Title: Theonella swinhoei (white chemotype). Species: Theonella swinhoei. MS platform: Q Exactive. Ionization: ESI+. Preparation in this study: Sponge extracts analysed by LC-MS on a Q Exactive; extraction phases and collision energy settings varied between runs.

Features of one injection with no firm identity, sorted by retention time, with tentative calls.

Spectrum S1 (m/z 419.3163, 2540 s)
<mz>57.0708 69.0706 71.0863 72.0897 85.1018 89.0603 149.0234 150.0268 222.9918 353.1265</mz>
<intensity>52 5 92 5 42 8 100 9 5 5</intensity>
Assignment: Small ions: 89.0603 C4H9O2+, 85.1018 C6H13+, 71.0863 C5H11+.

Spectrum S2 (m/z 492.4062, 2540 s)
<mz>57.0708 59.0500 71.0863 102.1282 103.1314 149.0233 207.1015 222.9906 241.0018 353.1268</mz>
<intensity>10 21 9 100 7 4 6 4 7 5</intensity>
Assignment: Small ions: 102.1282 C6H16N+, 71.0863 C5H11+, 59.0500 C3H7O+.

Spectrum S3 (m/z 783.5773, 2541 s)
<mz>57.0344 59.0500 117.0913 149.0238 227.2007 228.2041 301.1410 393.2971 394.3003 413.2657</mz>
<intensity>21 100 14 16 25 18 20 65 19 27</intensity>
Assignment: Small ions: 117.0913 C6H13O2+, 59.0500 C3H7O+.

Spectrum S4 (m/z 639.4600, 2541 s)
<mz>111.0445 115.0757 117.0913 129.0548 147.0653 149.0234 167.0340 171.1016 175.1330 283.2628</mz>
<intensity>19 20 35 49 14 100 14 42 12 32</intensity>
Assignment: Small ions: 129.0548 C6H9O3+, 117.0913 C6H13O2+, 115.0757 C6H11O2+, 111.0445 C6H7O2+.

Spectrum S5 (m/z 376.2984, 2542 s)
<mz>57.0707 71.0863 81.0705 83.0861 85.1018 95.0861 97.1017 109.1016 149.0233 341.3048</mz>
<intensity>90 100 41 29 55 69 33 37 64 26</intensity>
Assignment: Small ions: 109.1016 C8H13+, 97.1017 C7H13+, 95.0861 C7H11+, 85.1018 C6H13+, 83.0861 C6H11+, 81.0705 C6H9+, 71.0863 C5H11+.

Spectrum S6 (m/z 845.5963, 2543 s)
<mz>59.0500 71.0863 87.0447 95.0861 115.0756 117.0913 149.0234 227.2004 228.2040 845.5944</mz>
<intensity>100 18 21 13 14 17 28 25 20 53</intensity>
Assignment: Small ions: 117.0913 C6H13O2+, 115.0756 C6H11O2+, 95.0861 C7H11+, 87.0447 C4H7O2+, 71.0863 C5H11+, 59.0500 C3H7O+.

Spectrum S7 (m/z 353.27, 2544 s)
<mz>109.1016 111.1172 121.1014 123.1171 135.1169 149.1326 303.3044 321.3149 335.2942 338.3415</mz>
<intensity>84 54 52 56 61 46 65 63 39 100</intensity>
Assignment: Small ions: 149.1326 C11H17+, 135.1169 C10H15+, 123.1171 C9H15+, 121.1014 C9H13+, 111.1172 C8H15+, 109.1016 C8H13+.

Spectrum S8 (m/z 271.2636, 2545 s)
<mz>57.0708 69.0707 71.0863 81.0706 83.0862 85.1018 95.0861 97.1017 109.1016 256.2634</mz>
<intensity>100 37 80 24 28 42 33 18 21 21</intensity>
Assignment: Small ions: 97.1017 C7H13+, 85.1018 C6H13+, 83.0862 C6H11+, 71.0863 C5H11+, 69.0707 C5H9+.

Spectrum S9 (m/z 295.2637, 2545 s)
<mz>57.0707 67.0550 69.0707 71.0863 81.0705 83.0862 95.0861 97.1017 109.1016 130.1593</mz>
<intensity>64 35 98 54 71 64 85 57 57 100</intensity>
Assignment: Small ions: 130.1593 C8H20N+, 109.1016 C8H13+, 97.1017 C7H13+, 95.0861 C7H11+, 83.0862 C6H11+, 81.0705 C6H9+, 71.0863 C5H11+, 69.0707 C5H9+, 67.0550 C5H7+.

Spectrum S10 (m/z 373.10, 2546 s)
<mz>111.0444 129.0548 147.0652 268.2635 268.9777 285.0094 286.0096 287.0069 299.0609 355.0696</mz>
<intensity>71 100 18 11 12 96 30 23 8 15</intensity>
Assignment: Probably not a sample metabolite as such: magnesium adduct ion, MgC18H18N2O4Na+. Estimated probability 0.52.

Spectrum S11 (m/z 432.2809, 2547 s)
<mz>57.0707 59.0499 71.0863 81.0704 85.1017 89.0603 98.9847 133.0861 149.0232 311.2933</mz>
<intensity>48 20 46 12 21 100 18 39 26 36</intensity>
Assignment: Small ions: 133.0861 C6H13O3+, 89.0603 C4H9O2+, 85.1017 C6H13+, 81.0704 C6H9+, 71.0863 C5H11+, 59.0499 C3H7O+.

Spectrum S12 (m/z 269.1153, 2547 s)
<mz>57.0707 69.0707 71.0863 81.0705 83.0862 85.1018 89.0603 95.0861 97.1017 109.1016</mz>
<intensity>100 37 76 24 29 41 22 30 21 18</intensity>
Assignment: Small ions: 109.1016 C8H13+, 97.1017 C7H13+, 95.0861 C7H11+, 89.0603 C4H9O2+, 85.1018 C6H13+, 83.0862 C6H11+, 81.0705 C6H9+, 71.0863 C5H11+, 69.0707 C5H9+.

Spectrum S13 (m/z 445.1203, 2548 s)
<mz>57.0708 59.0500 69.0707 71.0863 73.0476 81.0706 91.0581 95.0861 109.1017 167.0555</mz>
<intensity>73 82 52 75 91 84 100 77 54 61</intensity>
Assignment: Small ions: 109.1017 C8H13+, 95.0861 C7H11+, 81.0706 C6H9+, 71.0863 C5H11+, 69.0707 C5H9+, 59.0500 C3H7O+.

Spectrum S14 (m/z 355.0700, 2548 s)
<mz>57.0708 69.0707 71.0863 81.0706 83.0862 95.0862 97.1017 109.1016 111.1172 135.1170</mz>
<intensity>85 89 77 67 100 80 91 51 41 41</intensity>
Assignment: Small ions: 135.1170 C10H15+, 111.1172 C8H15+, 109.1016 C8H13+, 97.1017 C7H13+, 95.0862 C7H11+, 83.0862 C6H11+, 81.0706 C6H9+, 71.0863 C5H11+, 69.0707 C5H9+.

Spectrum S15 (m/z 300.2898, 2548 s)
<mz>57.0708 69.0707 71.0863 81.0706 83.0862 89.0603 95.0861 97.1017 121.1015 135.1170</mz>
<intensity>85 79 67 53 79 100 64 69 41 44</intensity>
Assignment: Small ions: 97.1017 C7H13+, 95.0861 C7H11+, 89.0603 C4H9O2+, 83.0862 C6H11+, 81.0706 C6H9+, 71.0863 C5H11+, 69.0707 C5H9+.

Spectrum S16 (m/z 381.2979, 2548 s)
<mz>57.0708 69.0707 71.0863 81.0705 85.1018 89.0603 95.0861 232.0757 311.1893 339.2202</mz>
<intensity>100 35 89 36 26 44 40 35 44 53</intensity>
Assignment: Small ions: 95.0861 C7H11+, 89.0603 C4H9O2+, 85.1018 C6H13+, 81.0705 C6H9+, 71.0863 C5H11+, 69.0707 C5H9+.

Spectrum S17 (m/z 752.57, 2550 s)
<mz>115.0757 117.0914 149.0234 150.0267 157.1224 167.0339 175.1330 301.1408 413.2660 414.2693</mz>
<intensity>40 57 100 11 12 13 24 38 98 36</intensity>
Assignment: Small ions: 117.0914 C6H13O2+, 115.0757 C6H11O2+.

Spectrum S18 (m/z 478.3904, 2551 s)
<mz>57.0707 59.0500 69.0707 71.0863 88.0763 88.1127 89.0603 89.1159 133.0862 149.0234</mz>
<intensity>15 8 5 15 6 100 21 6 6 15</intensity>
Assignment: Small ions: 133.0862 C6H13O3+, 89.0603 C4H9O2+, 88.1127 C5H14N+, 88.0763 C4H10NO+, 71.0863 C5H11+, 59.0500 C3H7O+, 57.0707 C4H9+.

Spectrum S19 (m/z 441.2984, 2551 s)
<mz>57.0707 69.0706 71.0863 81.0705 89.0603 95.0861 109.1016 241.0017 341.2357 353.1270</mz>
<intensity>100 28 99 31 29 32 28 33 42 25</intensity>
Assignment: Small ions: 109.1016 C8H13+, 95.0861 C7H11+, 89.0603 C4H9O2+, 81.0705 C6H9+, 71.0863 C5H11+, 69.0706 C5H9+.

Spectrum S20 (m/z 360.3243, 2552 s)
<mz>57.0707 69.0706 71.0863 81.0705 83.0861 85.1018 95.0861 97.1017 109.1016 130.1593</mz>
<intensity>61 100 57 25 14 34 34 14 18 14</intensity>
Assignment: Small ions: 130.1593 C8H20N+, 109.1016 C8H13+, 97.1017 C7H13+, 95.0861 C7H11+, 85.1018 C6H13+, 83.0861 C6H11+, 81.0705 C6H9+, 71.0863 C5H11+, 69.0706 C5H9+, 57.0707 C4H9+.

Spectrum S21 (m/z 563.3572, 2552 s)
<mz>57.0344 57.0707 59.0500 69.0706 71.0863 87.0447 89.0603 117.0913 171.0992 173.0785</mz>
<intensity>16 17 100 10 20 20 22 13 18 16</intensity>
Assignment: Small ions: 117.0913 C6H13O2+, 89.0603 C4H9O2+, 87.0447 C4H7O2+, 71.0863 C5H11+, 69.0706 C5H9+, 59.0500 C3H7O+, 57.0707 C4H9+.

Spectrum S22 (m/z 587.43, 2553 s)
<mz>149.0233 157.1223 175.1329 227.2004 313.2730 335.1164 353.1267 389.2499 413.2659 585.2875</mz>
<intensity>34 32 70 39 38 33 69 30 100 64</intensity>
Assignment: No confident match or formula.

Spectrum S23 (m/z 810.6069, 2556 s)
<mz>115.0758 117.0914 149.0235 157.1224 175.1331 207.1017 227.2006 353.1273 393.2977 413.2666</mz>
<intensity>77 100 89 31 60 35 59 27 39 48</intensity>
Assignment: Small ions: 117.0914 C6H13O2+, 115.0758 C6H11O2+.

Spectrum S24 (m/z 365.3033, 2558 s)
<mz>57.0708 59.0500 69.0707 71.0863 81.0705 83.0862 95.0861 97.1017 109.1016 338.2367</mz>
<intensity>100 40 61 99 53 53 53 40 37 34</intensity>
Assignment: Small ions: 109.1016 C8H13+, 97.1017 C7H13+, 95.0861 C7H11+, 83.0862 C6H11+, 81.0705 C6H9+, 71.0863 C5H11+, 69.0707 C5H9+, 59.0500 C3H7O+.

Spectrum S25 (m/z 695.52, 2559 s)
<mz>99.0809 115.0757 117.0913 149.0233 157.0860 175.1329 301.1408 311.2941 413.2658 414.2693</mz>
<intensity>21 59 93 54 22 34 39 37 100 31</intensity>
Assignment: Small ions: 117.0913 C6H13O2+, 115.0757 C6H11O2+, 99.0809 C6H11O+.

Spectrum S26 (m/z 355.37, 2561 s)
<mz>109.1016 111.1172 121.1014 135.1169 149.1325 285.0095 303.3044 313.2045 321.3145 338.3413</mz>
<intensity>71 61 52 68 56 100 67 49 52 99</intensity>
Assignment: Small ions: 149.1325 C11H17+, 135.1169 C10H15+, 121.1014 C9H13+, 111.1172 C8H15+, 109.1016 C8H13+.

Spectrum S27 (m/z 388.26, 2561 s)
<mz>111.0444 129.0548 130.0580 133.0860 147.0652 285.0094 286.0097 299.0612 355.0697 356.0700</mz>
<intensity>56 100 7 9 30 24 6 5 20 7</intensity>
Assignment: Small ions: 129.0548 C6H9O3+, 111.0444 C6H7O2+.

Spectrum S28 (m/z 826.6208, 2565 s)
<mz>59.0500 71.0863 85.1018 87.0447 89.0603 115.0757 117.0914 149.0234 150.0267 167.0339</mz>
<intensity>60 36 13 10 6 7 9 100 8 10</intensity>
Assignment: Small ions: 117.0914 C6H13O2+, 115.0757 C6H11O2+, 89.0603 C4H9O2+, 87.0447 C4H7O2+, 85.1018 C6H13+, 71.0863 C5H11+, 59.0500 C3H7O+.

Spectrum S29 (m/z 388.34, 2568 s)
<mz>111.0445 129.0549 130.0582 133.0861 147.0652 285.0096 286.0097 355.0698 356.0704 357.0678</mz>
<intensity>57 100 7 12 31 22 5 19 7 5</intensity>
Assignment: Small ions: 133.0861 C6H13O3+, 129.0549 C6H9O3+, 111.0445 C6H7O2+.

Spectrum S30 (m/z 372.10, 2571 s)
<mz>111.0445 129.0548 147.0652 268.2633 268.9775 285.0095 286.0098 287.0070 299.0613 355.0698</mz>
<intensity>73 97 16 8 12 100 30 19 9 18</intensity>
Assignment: Small ions: 129.0548 C6H9O3+, 111.0445 C6H7O2+.

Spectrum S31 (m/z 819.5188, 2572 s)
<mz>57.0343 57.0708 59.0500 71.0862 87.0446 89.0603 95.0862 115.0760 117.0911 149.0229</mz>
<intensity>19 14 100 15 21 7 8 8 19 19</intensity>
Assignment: Small ions: 115.0760 C6H11O2+, 95.0862 C7H11+, 89.0603 C4H9O2+, 87.0446 C4H7O2+, 71.0862 C5H11+, 59.0500 C3H7O+, 57.0343 C3H5O+.

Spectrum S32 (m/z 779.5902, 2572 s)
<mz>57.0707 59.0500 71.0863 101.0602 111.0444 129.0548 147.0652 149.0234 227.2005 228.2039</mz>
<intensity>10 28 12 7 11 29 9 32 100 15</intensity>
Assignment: Small ions: 129.0548 C6H9O3+, 111.0444 C6H7O2+, 101.0602 C5H9O2+, 71.0863 C5H11+, 59.0500 C3H7O+, 57.0707 C4H9+.

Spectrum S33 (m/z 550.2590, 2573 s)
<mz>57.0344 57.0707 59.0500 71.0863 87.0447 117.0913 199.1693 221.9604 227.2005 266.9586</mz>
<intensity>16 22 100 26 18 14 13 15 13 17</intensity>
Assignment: Small ions: 117.0913 C6H13O2+, 87.0447 C4H7O2+, 71.0863 C5H11+, 59.0500 C3H7O+, 57.0707 C4H9+.

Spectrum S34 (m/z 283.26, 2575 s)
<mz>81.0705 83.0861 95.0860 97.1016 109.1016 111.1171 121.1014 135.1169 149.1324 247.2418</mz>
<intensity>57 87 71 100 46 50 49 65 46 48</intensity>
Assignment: Small ions: 83.0861 C6H11+, 81.0705 C6H9+.
